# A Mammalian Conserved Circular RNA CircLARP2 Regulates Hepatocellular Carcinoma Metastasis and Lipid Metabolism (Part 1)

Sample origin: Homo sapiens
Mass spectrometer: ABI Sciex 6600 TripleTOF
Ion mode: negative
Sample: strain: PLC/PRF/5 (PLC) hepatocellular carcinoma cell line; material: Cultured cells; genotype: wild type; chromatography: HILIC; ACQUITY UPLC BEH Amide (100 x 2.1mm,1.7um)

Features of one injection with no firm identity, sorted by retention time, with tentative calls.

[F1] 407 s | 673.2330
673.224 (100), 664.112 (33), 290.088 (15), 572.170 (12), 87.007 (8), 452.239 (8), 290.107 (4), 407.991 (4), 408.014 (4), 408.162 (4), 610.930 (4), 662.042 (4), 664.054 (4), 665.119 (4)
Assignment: Best ion formula, uncertain: C25H41N2O19-.

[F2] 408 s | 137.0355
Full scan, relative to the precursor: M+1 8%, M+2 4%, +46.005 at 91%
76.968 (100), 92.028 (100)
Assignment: The ion is C6H5N2O2-. This scan alone may not settle the call.

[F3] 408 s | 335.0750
171.006 (100, C3H8O6P-), 78.961 (54), 152.994 (24, C3H6O5P-), 335.079 (18), 243.027 (16, C6H12O8P-), 96.968 (7), 154.063 (3), 62.966 (2), 225.015 (1), 242.263 (1), 261.039 (1)
Assignment: Likely formula C9H21O11P ([M-H]-, ion C9H20O11P-). (p = 0.90).
Possible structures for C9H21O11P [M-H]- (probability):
- O=P(O)(OCC(O)CO)OCC(O)C(O)C(O)C(O)CO (in silico) (16%)
- other (84%)

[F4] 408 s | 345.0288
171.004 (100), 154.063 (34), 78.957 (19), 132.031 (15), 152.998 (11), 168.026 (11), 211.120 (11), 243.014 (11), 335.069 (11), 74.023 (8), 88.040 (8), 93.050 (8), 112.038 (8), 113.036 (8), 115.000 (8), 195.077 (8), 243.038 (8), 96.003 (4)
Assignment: Small ions: 88.040 C3H6NO2-, 74.023 C2H4NO2-. No confident formula. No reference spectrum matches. The spectrum may be mixed.

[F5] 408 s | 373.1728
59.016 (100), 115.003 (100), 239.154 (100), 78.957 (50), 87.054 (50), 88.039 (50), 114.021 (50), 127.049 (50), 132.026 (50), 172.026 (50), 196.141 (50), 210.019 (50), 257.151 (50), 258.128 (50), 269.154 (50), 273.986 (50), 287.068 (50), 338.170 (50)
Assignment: Best ion formula, uncertain: C15H25N4O7-. Some main peaks are unassigned, so the spectrum may be mixed.

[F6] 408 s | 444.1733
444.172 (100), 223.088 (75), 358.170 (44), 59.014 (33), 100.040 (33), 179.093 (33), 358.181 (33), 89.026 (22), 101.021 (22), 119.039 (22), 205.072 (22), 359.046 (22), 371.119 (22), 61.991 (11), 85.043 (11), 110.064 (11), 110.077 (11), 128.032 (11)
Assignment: Neutral losses: C3H2O3 to 358.170. Small ions: 100.040 C4H6NO2-, 59.014 C2H3O2-. No confident formula. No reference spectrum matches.

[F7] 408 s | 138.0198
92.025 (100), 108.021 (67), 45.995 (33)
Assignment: [M-H]- of C6H5NO3; best candidate, uncertain: 4-Nitrophenol, O=[N+]([O-])c1ccc(O)cc1.

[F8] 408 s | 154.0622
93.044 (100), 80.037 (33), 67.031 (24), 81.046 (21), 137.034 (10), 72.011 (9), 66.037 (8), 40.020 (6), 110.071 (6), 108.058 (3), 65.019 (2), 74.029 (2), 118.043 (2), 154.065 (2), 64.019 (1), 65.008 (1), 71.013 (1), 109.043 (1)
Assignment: Best ion formula, uncertain: C6H8N3O2-. The call may need more than this one scan. Some main peaks are unassigned, so the spectrum may be mixed.

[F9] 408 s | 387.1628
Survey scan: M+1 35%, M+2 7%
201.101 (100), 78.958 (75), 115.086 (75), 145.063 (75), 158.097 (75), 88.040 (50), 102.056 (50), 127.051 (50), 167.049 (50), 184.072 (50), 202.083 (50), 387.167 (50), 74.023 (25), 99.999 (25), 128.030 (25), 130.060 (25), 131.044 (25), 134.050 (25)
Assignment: Small ions: 158.097 C11H12N-, 115.086 C5H11N2O-, 102.056 C4H8NO2-, 88.040 C3H6NO2-, 74.023 C2H4NO2-. No confident formula. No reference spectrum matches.

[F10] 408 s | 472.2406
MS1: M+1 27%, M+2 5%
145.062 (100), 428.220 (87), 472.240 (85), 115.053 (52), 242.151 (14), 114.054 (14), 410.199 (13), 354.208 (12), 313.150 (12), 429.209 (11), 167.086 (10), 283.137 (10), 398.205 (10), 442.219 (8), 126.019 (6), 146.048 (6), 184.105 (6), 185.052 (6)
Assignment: Best ion formula, uncertain: C20H34N5O8-. The call may need more than this one scan.

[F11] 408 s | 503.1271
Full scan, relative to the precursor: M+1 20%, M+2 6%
503.130 (100, C16H28N2O14P- (precursor)), 180.991 (29, C4H6O6P-), 282.036 (27, C8H13NO8P-), 300.049 (26, C8H15NO9P-), 145.062 (14, C5H9N2O3-), 472.234 (13), 96.969 (10, H2O4P-), 428.214 (10), 78.961 (6), 313.145 (6), 402.069 (6), 473.261 (6), 485.109 (6), 114.054 (4), 115.044 (4), 242.140 (4, C12H20NO4-), 264.019 (4), 283.047 (4)
Assignment: Best ion formula, uncertain: C16H28N2O14P-. (p = 0.58).
Possible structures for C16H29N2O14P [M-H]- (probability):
- diacetylchitobiose-6'-phosphate, CC(=O)NC1C(O)OC(CO)C(OC2OC(COP(=O)(O)O)C(O)C(O)C2NC(C)=O)C1O (21%)
- alpha-ManpAc-(1-P-6)-ManpAc, CC(=O)NC1C(O)OC(COP(=O)(O)OC2OC(CO)C(O)C(O)C2NC(C)=O)C(O)C1O (9%)
- CC(=O)NC1C(O)OC(COC2OC(CO)C(OP(=O)(O)O)C(O)C2NC(C)=O)C(O)C1O (8%)
- other (62%)

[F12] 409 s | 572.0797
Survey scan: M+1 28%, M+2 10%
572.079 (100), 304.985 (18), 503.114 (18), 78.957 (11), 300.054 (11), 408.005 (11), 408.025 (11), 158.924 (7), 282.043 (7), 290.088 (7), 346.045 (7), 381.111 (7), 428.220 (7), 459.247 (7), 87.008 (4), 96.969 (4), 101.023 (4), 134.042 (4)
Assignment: Likely formula C16H25N5O14P2 ([M-H]-, ion C16H24N5O14P2-).

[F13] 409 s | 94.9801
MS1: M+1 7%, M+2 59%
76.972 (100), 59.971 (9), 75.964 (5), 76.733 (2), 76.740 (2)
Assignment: The ion is CH3O3S-. This scan alone may not settle the call.

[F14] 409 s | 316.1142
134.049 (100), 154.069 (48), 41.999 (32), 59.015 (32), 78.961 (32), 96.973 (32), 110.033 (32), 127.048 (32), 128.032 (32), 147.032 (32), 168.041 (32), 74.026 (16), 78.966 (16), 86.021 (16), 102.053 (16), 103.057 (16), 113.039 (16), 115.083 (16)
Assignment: Small ions: 113.039 C9H5-, 74.026 C2H4NO2-, 59.015 C2H3O2-. No confident formula. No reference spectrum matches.

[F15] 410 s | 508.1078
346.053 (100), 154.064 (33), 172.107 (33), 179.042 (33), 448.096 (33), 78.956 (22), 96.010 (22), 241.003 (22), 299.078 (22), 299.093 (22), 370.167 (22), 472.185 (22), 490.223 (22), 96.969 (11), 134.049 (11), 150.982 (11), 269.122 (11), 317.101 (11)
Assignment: Neutral losses: C6H10O5 to 346.053. Small ions: 96.010 C4H2NO2-. No confident formula. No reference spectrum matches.
